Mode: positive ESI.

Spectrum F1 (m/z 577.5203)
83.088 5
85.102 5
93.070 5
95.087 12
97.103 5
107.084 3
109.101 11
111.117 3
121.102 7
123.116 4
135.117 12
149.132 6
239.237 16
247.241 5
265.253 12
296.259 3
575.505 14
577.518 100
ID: Tentative composition C37H69O4+. RT = 10.8 min.
Fragment ions: m/z 577.518 C37H69O4+ precursor; m/z 265.253 C18H33O+; m/z 239.237 C16H31O+; m/z 135.117 C10H15+; m/z 123.116 C9H15+; m/z 121.102 C9H13+; m/z 111.117 C8H15+; m/z 109.101 C8H13+; m/z 93.070 C7H9+; m/z 85.102 C6H13+

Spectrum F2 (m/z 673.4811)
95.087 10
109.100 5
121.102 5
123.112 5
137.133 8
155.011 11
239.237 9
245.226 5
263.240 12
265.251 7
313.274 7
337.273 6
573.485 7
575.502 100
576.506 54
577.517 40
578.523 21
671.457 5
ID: Ion C37H70O8P+, likely [M+H]+ of C37H69O8P; structure open. Likely class: Glycerophospholipids. A better scan would help confirm this. Estimated probability 0.86. RT = 10.6 min.
Fragment ions: m/z 577.517 C37H69O4+ (HO4P lost); m/z 575.502 C37H67O4+ (H3PO4 lost); m/z 337.273 C21H37O3+; m/z 313.274 C19H37O3+; m/z 245.226 C18H29+; m/z 239.237 C16H31O+; m/z 155.011 C3H8O5P+; m/z 137.133 C10H17+; m/z 121.102 C9H13+; m/z 109.100 C8H13+

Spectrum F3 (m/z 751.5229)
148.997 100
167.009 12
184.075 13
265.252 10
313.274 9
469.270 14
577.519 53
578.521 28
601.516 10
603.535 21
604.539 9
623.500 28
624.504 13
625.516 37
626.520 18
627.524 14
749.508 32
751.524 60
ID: Ion C41H77NaO8P+, likely [M+Na]+ of C41H77O8P; structure open. Likely class: Glycerophospholipids. Estimated probability 0.95. RT = 10.8 min.
Fragment ions: m/z 751.524 C41H77NaO8P+ precursor; m/z 601.516 C37H70NaO4+; m/z 313.274 C19H37O3+; m/z 265.252 C16H34NaO+; m/z 167.009 C2H9NaO5P+; m/z 148.997 C2H7NaO4P+
Ranked candidates for C41H77O8P [M+Na]+: CCCCCCCCC=CCCCCCCCC(=O)OCC(COP(=O)(O)OCC)OC(=O)CCCCCCCC=CCCCCCCCC, p=0.30; CCCCCCCCC=CCCCCCCCC(=O)OCC(COP(=O)(OC)OC)OC(=O)CCCCCCCC=CCCCCCCCC, p=0.07; none of these, p=0.63

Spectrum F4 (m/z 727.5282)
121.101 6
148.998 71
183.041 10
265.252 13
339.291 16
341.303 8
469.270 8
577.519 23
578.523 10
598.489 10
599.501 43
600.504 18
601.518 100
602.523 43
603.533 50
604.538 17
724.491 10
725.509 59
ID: Tentatively CCCCCC=CCC=CCCCCCCCC(=O)OC(COC(=O)CCCCCCCC=CCCCCCCCC)COP(=O)(O)OCC or a related isomer (C41H75O8P, [M+H]+). RT = 10.7 min

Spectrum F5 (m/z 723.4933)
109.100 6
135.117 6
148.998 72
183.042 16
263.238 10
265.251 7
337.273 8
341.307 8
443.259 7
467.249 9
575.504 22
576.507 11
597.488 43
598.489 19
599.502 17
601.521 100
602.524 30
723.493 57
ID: Tentative composition C39H73NaO8P+. Likely class: Glycerophospholipids. Estimated probability 0.84. RT = 10.6 min.
Fragment ions: m/z 723.493 C39H73NaO8P+ precursor; m/z 599.502 C37H68NaO4+; m/z 341.307 C21H41O3+; m/z 337.273 C21H37O3+; m/z 265.251 C16H34NaO+; m/z 263.238 C18H31O+; m/z 148.998 C2H7NaO4P+; m/z 135.117 C10H15+

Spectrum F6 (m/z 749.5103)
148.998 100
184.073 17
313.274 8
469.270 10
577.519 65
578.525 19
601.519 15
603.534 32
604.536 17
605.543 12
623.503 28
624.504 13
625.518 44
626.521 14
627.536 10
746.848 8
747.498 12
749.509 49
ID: Tentatively CCCCCC=CCC=CCCCCCCCC(=O)OC(COC(=O)CCCCCCCC=CCCCCCCCC)COP(=O)(O)OCC or a related isomer (C41H75O8P, [M+Na]+). Estimated probability 0.52. RT = 10.8 min.
Fragment ions: m/z 749.509 C41H75NaO8P+ precursor; m/z 627.536 C39H72NaO4+; m/z 625.518 C39H70NaO4+; m/z 469.270 C23H43NaO6P+; m/z 313.274 C19H37O3+; m/z 184.073 C9H12O4+•; m/z 148.998 C2H7NaO4P+
Ranked candidates for C41H75O8P [M+Na]+: CCCCCC=CCC=CCCCCCCCC(=O)OC(COC(=O)CCCCCCCC=CCCCCCCCC)COP(=O)(O)OCC, p=0.23; none of these, p=0.77

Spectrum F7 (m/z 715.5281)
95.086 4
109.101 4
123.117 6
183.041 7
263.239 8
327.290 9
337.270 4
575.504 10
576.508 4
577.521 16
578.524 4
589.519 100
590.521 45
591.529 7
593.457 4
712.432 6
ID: Tentatively CCCCCC=CCC=CCCCCCCCC(=O)OC(COC(=O)CCCCCCCCCCCCCCCC)COP(=O)(O)OCC or a related isomer (C40H75O8P, [M+H]+). Likely class: Glycerophospholipids. Estimated probability 0.62. RT = 10.6 min.
Fragment ions: m/z 589.519 C38H69O4+; m/z 577.521 C37H69O4+; m/z 575.504 C37H67O4+; m/z 327.290 C20H39O3+; m/z 183.041 C5H12O5P+; m/z 123.117 C9H15+; m/z 95.086 C7H11+
Ranked candidates for C40H75O8P [M+H]+: CCCCCC=CCC=CCCCCCCCC(=O)OC(COC(=O)CCCCCCCCCCCCCCCC)COP(=O)(O)OCC, p=0.62; CCCCCCC=CCC=CCCCCCCCC(=O)OC(COC(=O)CCCCCCCCCCCCCCC)COP(=O)(O)OCC, p=0.07; CCCC=CCCCCCCCC(=O)OCC(COP(=O)(O)OCC)OC(=O)CCCCCCCCCCCC=CCCCCCCCC, p=0.03; none of these, p=0.28

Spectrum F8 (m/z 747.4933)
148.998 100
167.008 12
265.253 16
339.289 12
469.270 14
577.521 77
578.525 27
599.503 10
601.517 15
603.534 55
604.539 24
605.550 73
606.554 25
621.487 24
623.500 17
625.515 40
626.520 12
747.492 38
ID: Ion C41H73NaO8P+, likely [M+Na]+ of C41H73O8P; structure open. Estimated probability 0.74. RT = 11.1 min.
Fragment ions: m/z 747.492 C41H73NaO8P+ precursor; m/z 625.515 C39H70NaO4+; m/z 623.500 C39H68NaO4+; m/z 605.550 C39H73O4+; m/z 577.521 C37H69O4+; m/z 265.253 C18H33O+; m/z 167.008 C2H9NaO5P+; m/z 148.998 C2H7NaO4P+
Ranked candidates for C41H73O8P [M+Na]+: CCC=CCC=CCC=CCCCCCCCC(=O)OC(COC(=O)CCCCCCCC=CCCCCCCCC)COP(=O)(O)OCC, p=0.30; CCCCCC=CCC=CCC=CCC=CCCCC(=O)OC(COC(=O)CCCCCCCCCCCCCCC)COP(=O)(O)OCC, p=0.14; CCCCC=CCC=CCCCCCCCC(=O)OCC(COP(=O)(O)OCC)OC(=O)CCCCCCCC=CCC=CCCCCCC, p=0.04; none of these, p=0.52

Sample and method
Source given for the study: food metagenome
MS platform: maXis
Material: food and beverage
Method: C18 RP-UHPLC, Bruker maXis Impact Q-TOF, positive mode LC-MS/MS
Extract: ethanol
Title: Global Foodomics dataset 3500
